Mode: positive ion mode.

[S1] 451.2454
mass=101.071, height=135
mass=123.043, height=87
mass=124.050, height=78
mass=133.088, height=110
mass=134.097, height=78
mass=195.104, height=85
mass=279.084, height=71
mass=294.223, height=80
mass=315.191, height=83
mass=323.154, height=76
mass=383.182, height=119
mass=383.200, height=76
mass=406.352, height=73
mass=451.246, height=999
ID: Small ions: 134.097 C9H12N+, 124.050 C5H6N3O+, 101.071 C4H9N2O+. tR 1569 s.

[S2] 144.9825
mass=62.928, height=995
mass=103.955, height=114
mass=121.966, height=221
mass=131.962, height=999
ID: Likely inorganic or metal-containing ion. Confidence 0.80. tR 1570 s.

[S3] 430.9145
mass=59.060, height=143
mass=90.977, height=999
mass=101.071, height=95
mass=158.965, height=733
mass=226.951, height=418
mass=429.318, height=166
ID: Likely salt cluster ion: C6H6O12Na7+. Confidence 0.84. tR 1569 s.

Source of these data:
Organism: Pseudomonas aeruginosa
Acquired on: timsTOF Pro
Study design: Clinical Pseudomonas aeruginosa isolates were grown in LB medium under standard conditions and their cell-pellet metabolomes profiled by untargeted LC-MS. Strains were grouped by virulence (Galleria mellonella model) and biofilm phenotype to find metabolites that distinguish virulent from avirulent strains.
Strain: isolate ZG302383
Medium: LB medium
Time: grown to OD600 about 2
Extract: methanol
Material: bacterial cell pellet
Method: reversed-phase C18 LC-MS, ESI positive, timsTOF Pro
Project: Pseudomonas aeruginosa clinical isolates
Tags: Pseudomonas aeruginosa
MassIVE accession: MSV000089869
